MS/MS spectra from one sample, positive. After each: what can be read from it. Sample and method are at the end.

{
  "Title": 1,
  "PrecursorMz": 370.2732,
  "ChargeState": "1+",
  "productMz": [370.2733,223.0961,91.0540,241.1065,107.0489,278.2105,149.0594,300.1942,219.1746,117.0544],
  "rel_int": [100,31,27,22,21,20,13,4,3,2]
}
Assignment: The ion is C24H36NO2+. Class: Benzene and substituted derivatives. RT = 4.4 min.
Peak formulas, by exact mass: 370.2733 = C24H36NO2+ precursor; 300.1942 = C19H26NO2+; 278.2105 = C17H28NO2+; 219.1746 = C15H23O+; 149.0594 = C9H9O2+; 107.0489 = C7H7O+; 91.0540 = C7H7+

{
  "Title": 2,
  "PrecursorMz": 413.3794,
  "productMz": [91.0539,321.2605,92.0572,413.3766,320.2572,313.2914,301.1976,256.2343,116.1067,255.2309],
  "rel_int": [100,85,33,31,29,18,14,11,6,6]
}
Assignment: Ion formula probably C25H50NO3+. The selected precursor is its M+1 isotope peak. RT = 5.2 min

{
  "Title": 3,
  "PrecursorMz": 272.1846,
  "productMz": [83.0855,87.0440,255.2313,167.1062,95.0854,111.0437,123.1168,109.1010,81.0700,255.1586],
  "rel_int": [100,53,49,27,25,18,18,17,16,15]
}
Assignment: Ion C14H26NO4+, likely [M+NH4]+ of C14H22O4; structure open. RT = 5.3 min.
Peak formulas, by exact mass: 255.1586 = C14H23O4+; 167.1062 = C10H15O2+; 123.1168 = C9H15+; 111.0437 = C6H7O2+; 109.1010 = C8H13+; 95.0854 = C7H11+; 87.0440 = C4H7O2+; 83.0855 = C6H11+; 81.0700 = C6H9+
Structure candidates for C14H22O4 [M+NH4]+, most likely first: 6-(2-methylprop-2-enoyloxy)hexyl 2-methylprop-2-enoate, C=C(C)C(=O)OCCCCCCOC(=O)C(=C)C, p=0.25; 6-but-2-enoyloxyhexyl but-2-enoate, CC=CC(=O)OCCCCCCOC(=O)C=CC, p=0.04; other, p=0.71

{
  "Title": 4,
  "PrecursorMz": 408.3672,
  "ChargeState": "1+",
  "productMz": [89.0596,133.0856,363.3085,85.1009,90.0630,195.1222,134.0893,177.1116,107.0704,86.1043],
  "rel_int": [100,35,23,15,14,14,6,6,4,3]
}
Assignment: [M+NH4]+ of C22H46O5; a weak lead is 2-[2-[2-(2-tetradecoxyethoxy)ethoxy]ethoxy]ethanol, CCCCCCCCCCCCCCOCCOCCOCCOCCO or something close to it. Class: Organooxygen compounds. RT = 5.3 min.
Peak formulas, by exact mass: 363.3085 = C20H43O5+; 195.1222 = C8H19O5+; 107.0704 = C4H11O3+; 85.1009 = C6H13+
Structure candidates for C22H46O5 [M+NH4]+, most likely first: 2-[2-[2-(2-tetradecoxyethoxy)ethoxy]ethoxy]ethanol, CCCCCCCCCCCCCCOCCOCCOCCOCCO, p=0.68; other, p=0.32

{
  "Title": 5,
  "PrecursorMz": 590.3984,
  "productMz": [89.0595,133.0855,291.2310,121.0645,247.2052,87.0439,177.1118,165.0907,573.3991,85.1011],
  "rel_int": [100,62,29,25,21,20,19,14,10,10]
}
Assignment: Formula candidates: C29H56N3O9+ (score 0.65, explains 100%). If C29H56N3O9+: main product ions: 291.2310 C19H31O2+, 247.2052 C17H27O+, 177.1118 C8H17O4+, 165.0907 C10H13O2+, 133.0855 C6H13O3+, 121.0645 C8H9O+, 89.0595 C4H9O2+, 87.0439 C4H7O2+, 85.1011 C6H13+. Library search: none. RT = 5.4 min

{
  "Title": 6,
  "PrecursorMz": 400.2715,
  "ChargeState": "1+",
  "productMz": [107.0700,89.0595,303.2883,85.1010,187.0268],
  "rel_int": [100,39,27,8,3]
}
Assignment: [M+NH4]+ of C18H38O6S; a weak lead is 2-(2-tetradecoxyethoxy)ethyl hydrogen sulfate, CCCCCCCCCCCCCCOCCOCCOS(=O)(=O)O or something close to it. Class: Organic sulfuric acids and derivatives. RT = 5.9 min.
Peak formulas, by exact mass: 303.2883 = C18H39O3+; 107.0700 = C4H11O3+; 89.0595 = C4H9O2+; 85.1010 = C6H13+
Structure candidates for C18H38O6S [M+NH4]+, most likely first: 2-(2-tetradecoxyethoxy)ethyl hydrogen sulfate, CCCCCCCCCCCCCCOCCOCCOS(=O)(=O)O, p=0.61; other, p=0.39

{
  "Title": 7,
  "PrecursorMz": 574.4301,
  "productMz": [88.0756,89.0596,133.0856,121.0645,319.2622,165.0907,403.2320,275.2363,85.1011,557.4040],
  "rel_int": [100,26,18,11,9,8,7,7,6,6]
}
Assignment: The ion is C31H60NO8+. This scan alone may not settle the call. RT = 6.0 min.
Peak formulas, by exact mass: 557.4040 = C31H57O8+; 403.2320 = C20H35O8+; 275.2363 = C19H31O+; 165.0907 = C10H13O2+; 121.0645 = C8H9O+; 85.1011 = C6H13+

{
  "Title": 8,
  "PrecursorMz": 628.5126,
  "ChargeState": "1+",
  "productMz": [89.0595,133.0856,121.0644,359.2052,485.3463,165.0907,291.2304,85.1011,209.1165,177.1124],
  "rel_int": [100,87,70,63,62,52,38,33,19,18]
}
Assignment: [M+NH4]+ of C36H66O7; a weak lead is CCCCCCCCCCCCCCCCCCc1ccc(OCCOCCOCCOCCOCCOCCO)cc1 or something close to it. RT = 7.5 min.
Peak formulas, by exact mass: 485.3463 = C27H49O7+; 359.2052 = C18H31O7+; 291.2304 = C19H31O2+; 209.1165 = C12H17O3+; 165.0907 = C10H13O2+; 121.0644 = C8H9O+; 85.1011 = C6H13+
Structure candidates for C36H66O7 [M+NH4]+, most likely first: CCCCCCCCCCCCCCCCCCc1ccc(OCCOCCOCCOCCOCCOCCO)cc1, p=0.32; other, p=0.68

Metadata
Organism or sample type: Homo sapiens
MS platform: Q Exactive
Sample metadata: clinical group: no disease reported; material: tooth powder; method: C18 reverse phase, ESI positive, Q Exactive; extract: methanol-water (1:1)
Dataset: phase2 1000 teeth
Accession: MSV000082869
